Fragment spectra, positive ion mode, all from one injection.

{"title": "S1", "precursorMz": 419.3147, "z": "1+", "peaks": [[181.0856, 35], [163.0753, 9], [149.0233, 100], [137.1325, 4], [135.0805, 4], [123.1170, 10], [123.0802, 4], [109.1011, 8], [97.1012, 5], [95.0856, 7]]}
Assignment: Likely formula C26H42O4 ([M+H]+, ion C26H43O4+). This scan alone may not settle the call. Observed at 2595 s.
Fragment ions: m/z 95.0856 C7H11+ | m/z 97.1012 C7H13+ | m/z 109.1011 C8H13+ | m/z 123.1170 C9H15+ | m/z 135.0805 C9H11O+ | m/z 137.1325 C10H17+ | m/z 149.0233 C8H5O3+ | m/z 163.0753 C10H11O2+ | m/z 181.0856 C10H13O3+

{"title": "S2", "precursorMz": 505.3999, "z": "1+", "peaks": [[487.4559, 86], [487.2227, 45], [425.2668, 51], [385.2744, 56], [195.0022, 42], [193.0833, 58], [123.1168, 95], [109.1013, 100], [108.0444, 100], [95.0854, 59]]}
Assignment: By mass alone: 123.1168 C9H15+, 109.1013 C8H13+, 95.0854 C7H11+. Observed at 2804 s.

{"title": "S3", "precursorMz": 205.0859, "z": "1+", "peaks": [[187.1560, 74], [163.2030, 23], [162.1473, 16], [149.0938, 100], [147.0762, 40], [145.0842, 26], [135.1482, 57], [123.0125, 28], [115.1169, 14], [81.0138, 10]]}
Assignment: Ion formula C12H13O3+; adduct and structure open. This scan alone may not settle the call. Some main peaks are unassigned, so the spectrum may be mixed. Observed at 2633 s.

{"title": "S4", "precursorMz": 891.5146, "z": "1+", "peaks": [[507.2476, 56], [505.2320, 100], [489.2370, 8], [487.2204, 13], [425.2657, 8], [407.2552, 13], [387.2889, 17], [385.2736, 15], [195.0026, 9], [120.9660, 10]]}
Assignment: Likely formula C50H77O10P ([M+Na]+, ion C50H77NaO10P+). Likely class: Glycerophospholipids. Observed at 2556 s.
Fragment ions: m/z 195.0026 C3H9NaO6P+

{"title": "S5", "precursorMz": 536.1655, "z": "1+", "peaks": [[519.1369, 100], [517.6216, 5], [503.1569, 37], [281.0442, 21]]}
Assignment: Reads as siloxane background ion. This scan alone may not settle the call. Observed at 2543 s.

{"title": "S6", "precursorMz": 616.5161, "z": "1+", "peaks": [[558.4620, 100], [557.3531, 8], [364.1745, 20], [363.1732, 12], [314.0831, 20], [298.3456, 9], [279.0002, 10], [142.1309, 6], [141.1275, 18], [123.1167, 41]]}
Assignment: By mass alone: 123.1167 C9H15+. Observed at 2646 s.

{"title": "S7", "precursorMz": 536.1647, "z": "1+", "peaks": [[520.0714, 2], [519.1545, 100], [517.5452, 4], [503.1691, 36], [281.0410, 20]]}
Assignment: Reads as siloxane background ion. This scan alone may not settle the call. Observed at 2620 s.

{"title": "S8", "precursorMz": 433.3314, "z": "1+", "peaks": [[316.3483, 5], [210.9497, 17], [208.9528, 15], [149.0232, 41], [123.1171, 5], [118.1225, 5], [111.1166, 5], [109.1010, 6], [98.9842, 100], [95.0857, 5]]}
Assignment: Ion formula probably C27H45O4+. Some main peaks are unassigned, so the spectrum may be mixed. Observed at 2689 s.

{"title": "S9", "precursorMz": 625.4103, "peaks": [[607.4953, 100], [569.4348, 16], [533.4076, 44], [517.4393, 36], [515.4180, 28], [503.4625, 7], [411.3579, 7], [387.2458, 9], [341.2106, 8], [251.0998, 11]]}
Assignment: Ion formula probably C38H57O7+. This ion alone may not settle the call. Some main peaks are unassigned, so the spectrum may be mixed. Observed at 2804 s.

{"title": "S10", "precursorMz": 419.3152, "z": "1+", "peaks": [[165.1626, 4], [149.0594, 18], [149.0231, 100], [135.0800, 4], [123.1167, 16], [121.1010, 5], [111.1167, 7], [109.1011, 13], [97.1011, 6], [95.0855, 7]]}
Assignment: Likely formula C26H42O4 ([M+H]+, ion C26H43O4+). Likely class: Benzene and substituted derivatives. This scan alone may not settle the call. Observed at 2658 s.
Fragment ions: m/z 95.0855 C7H11+ | m/z 97.1011 C7H13+ | m/z 109.1011 C8H13+ | m/z 111.1167 C8H15+ | m/z 121.1010 C9H13+ | m/z 123.1167 C9H15+ | m/z 135.0800 C9H11O+ | m/z 149.0231 C8H5O3+ | m/z 149.0594 C9H9O2+ | m/z 165.1626 C12H21+
Ranked candidates for C26H42O4 [M+H]+: Diisononyl phthalate, CC(C)CCCCCCOC(=O)c1ccccc1C(=O)OCCCCCCC(C)C (30%) | 2-(16-methylheptadecoxycarbonyl)benzoic acid, CC(C)CCCCCCCCCCCCCCCOC(=O)c1ccccc1C(=O)O (4%) | Octyl decyl phthalate, CCCCCCCCCCOC(=O)c1ccccc1C(=O)OCCCCCCCC (3%) | other (63%)

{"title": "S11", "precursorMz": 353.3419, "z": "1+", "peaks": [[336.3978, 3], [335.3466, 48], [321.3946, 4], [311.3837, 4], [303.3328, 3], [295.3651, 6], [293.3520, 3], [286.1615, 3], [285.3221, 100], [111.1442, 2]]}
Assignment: Ion formula C23H45O2+; adduct and structure open. This scan alone may not settle the call. Observed at 2770 s.

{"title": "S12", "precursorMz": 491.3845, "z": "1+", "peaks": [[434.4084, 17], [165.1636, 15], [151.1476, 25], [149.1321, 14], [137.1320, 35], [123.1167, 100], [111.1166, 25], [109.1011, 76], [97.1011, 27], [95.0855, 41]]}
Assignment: Tentative formulas, best first: C29H51N2O4+ (91% of fragment height); C34H51O2+ (91% of fragment height). Top candidate: [M+H]+ of C29H50N2O4. Assuming C29H51N2O4+: fragment formulas: 165.1636 C12H21+, 151.1476 C11H19+, 149.1321 C11H17+, 137.1320 C10H17+, 123.1167 C9H15+, 111.1166 C8H15+, 109.1011 C8H13+, 97.1011 C7H13+, 95.0855 C7H11+. Observed at 2782 s.

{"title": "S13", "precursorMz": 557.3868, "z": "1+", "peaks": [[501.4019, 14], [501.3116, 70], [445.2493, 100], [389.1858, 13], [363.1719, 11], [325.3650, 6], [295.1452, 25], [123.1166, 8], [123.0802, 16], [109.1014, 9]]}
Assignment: By mass alone: 123.1166 C9H15+, 109.1014 C8H13+. Observed at 2538 s.

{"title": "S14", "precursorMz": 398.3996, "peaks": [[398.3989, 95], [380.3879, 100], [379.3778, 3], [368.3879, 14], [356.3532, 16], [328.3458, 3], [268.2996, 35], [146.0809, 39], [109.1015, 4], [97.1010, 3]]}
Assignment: Likely formula C25H51NO2 ([M+H]+, ion C25H52NO2+). Observed at 2734 s.
Fragment ions: m/z 268.2996 C18H38N+ | m/z 356.3532 C22H46NO2+ loss of C3H6 | m/z 368.3879 C24H50NO+ loss of CH2O | m/z 380.3879 C25H50NO+ loss of H2O | m/z 398.3989 precursor

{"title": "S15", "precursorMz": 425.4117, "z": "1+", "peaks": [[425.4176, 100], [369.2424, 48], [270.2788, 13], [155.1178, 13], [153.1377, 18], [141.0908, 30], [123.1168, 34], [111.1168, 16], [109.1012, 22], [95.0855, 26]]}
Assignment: By mass alone: 123.1168 C9H15+, 111.1168 C8H15+, 109.1012 C8H13+, 95.0855 C7H11+. Observed at 2555 s.

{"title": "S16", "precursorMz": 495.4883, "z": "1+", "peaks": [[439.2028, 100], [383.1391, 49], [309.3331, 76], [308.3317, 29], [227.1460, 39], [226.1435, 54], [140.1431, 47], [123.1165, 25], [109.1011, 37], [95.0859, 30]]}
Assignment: By mass alone: 140.1431 C9H18N+, 123.1165 C9H15+, 109.1011 C8H13+, 95.0859 C7H11+. Observed at 2551 s.

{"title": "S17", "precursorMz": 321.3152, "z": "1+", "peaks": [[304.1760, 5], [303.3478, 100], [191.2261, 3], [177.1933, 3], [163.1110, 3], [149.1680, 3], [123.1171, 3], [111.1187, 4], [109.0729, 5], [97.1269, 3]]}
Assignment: Ion formula C22H41O+; adduct and structure open. This scan alone may not settle the call. Some main peaks are unassigned, so the spectrum may be mixed. Observed at 2692 s.

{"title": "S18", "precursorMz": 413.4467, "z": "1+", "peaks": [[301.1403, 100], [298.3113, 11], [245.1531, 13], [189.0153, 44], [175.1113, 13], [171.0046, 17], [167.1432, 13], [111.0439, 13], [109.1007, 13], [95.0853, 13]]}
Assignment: By mass alone: 109.1007 C8H13+, 95.0853 C7H11+. Observed at 2583 s.

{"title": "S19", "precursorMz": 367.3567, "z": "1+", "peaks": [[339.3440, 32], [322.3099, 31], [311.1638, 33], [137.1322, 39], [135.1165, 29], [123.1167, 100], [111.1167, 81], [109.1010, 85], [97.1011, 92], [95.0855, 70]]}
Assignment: Likely formula C24H46O2 ([M+H]+, ion C24H47O2+). Observed at 2627 s.
Fragment ions: m/z 95.0855 C7H11+ | m/z 97.1011 C7H13+ | m/z 109.1010 C8H13+ | m/z 111.1167 C8H15+ | m/z 123.1167 C9H15+ | m/z 135.1165 C10H15+ | m/z 137.1322 C10H17+

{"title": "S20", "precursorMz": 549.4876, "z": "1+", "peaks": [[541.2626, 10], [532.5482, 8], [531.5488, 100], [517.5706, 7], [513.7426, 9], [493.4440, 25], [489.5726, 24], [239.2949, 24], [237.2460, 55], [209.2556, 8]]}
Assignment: Ion formula C35H65O4+; adduct and structure open. This scan alone may not settle the call. Observed at 2797 s.

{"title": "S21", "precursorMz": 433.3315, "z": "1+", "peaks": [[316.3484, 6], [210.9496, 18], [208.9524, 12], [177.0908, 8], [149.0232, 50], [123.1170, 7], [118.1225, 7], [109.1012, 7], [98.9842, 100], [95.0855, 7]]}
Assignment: Ion formula probably C27H45O4+. Some main peaks are unassigned, so the spectrum may be mixed. Observed at 2753 s.

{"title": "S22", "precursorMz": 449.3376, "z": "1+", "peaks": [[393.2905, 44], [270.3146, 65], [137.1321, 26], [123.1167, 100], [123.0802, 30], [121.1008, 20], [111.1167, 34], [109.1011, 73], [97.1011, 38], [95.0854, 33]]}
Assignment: Tentative formulas, best first: C26H45N2O4+ (86% of fragment height). Top candidate: [M+H]+ of C26H44N2O4. Assuming C26H45N2O4+: peaks explained: 270.3146 C18H40N+, 137.1321 C10H17+, 123.1167 C9H15+, 123.0802 C8H11O+, 121.1008 C9H13+, 111.1167 C8H15+, 109.1011 C8H13+, 97.1011 C7H13+, 95.0854 C7H11+. Observed at 2582 s.

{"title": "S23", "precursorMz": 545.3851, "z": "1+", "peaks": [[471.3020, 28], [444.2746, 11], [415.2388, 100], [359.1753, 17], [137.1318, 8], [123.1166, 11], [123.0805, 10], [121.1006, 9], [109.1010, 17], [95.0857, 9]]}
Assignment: By mass alone: 123.1166 C9H15+, 121.1006 C9H13+, 109.1010 C8H13+, 95.0857 C7H11+. Observed at 2597 s.

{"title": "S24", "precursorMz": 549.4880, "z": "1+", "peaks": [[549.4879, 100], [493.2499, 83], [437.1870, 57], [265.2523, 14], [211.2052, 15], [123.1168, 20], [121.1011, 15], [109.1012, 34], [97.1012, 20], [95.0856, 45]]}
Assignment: Ion formula probably C35H65O4+. Observed at 2729 s.
Fragment ions: m/z 95.0856 C7H11+ | m/z 97.1012 C7H13+ | m/z 109.1012 C8H13+ | m/z 121.1011 C9H13+ | m/z 123.1168 C9H15+ | m/z 211.2052 C14H27O+ | m/z 265.2523 C18H33O+ | m/z 549.4879 precursor

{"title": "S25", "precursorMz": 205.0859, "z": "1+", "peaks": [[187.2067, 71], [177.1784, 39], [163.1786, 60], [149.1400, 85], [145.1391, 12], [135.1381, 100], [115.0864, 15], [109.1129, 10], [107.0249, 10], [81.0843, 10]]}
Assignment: Ion formula C12H13O3+; adduct and structure open. This scan alone may not settle the call. Some main peaks are unassigned, so the spectrum may be mixed. Observed at 2571 s.

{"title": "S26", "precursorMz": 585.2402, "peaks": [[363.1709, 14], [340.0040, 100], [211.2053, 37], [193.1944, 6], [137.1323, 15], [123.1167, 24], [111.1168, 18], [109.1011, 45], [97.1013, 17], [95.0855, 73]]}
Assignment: By mass alone: 137.1323 C10H17+, 123.1167 C9H15+, 111.1168 C8H15+, 109.1011 C8H13+, 97.1013 C7H13+, 95.0855 C7H11+. Observed at 2533 s.

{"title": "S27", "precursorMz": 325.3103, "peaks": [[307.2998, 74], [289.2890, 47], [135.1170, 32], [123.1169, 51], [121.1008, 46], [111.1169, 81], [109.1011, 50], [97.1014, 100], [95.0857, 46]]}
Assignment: Likely formula C21H40O2 ([M+H]+, ion C21H41O2+). Observed at 2562 s.
Fragment ions: m/z 95.0857 C7H11+ | m/z 97.1014 C7H13+ | m/z 109.1011 C8H13+ | m/z 111.1169 C8H15+ | m/z 121.1008 C9H13+ | m/z 123.1169 C9H15+ | m/z 135.1170 C10H15+ | m/z 289.2890 C21H37+ loss of 2 H2O | m/z 307.2998 C21H39O+ loss of H2O

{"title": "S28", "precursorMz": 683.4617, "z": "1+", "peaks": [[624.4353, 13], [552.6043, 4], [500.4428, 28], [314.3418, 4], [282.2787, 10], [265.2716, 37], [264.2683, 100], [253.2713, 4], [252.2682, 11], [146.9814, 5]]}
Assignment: Ion formula probably C40H63N2O7+. This ion alone may not settle the call. Observed at 2609 s.
Fragment ions: m/z 252.2682 C17H34N+ | m/z 264.2683 C18H34N+ | m/z 282.2787 C18H36NO+ | m/z 624.4353 C39H60O6+•

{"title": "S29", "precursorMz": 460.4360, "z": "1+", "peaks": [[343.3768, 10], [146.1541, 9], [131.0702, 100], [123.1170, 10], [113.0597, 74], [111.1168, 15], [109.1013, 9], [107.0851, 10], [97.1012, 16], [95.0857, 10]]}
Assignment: Tentative formulas, best first: C27H58NO4+ (81% of fragment height). Top candidate: [M+H]+ of C27H57NO4. Assuming C27H58NO4+: assigned ions: 146.1541 C8H20NO+, 131.0702 C6H11O3+, 123.1170 C9H15+, 113.0597 C6H9O2+, 111.1168 C8H15+, 109.1013 C8H13+, 107.0851 C8H11+, 97.1012 C7H13+, 95.0857 C7H11+. Observed at 2579 s.

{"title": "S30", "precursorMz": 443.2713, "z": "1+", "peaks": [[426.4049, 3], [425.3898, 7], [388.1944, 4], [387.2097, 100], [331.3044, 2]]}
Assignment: Losses from the precursor: C4H8 to 387.2097. Tentative formulas, best first: C28H40ClO2+ (41% of fragment height). Observed at 2551 s.

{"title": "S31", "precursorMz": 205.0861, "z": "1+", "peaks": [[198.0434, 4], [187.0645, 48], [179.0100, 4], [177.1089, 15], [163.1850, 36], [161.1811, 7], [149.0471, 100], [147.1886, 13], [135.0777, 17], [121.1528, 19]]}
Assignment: Ion formula C12H13O3+; adduct and structure open. This scan alone may not settle the call. Some main peaks are unassigned, so the spectrum may be mixed. Observed at 2696 s.

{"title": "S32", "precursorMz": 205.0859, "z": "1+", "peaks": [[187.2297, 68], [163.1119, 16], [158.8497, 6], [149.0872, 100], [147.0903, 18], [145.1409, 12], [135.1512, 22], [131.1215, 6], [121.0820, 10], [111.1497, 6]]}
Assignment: Ion formula C12H13O3+; adduct and structure open. This scan alone may not settle the call. Some main peaks are unassigned, so the spectrum may be mixed. Observed at 2762 s.

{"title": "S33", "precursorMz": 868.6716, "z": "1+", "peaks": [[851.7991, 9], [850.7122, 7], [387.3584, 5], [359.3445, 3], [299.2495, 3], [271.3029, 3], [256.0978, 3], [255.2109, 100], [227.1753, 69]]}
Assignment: Likely formula C46H90O13 ([M+NH4]+, ion C46H94NO13+). Likely class: Glycerolipids. This scan alone may not settle the call. Observed at 2756 s.
Fragment ions: m/z 255.2109 C19H27+
Ranked candidates for C46H90O13 [M+NH4]+: CCCCCCCCCCCCCC(=O)OCCOCCOCCOCCOCCOCCOCCOCCOCCOCCOC(=O)CCCCCCCCCCC (in silico) (18%) | other (82%)

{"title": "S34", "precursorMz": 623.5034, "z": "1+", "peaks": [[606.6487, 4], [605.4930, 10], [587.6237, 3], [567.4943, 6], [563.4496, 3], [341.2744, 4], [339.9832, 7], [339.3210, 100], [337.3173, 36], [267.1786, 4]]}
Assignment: Ion formula C41H67O4+; adduct and structure open. This scan alone may not settle the call. Some main peaks are unassigned, so the spectrum may be mixed. Observed at 2684 s.

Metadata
Sample origin: Homo sapiens
Mass spectrometer: LTQ Orbitrap Velos
Method: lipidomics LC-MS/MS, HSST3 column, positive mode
Material: primary lung fibroblasts
Time: 36 h
Treatment: mock infection (control)
Dataset: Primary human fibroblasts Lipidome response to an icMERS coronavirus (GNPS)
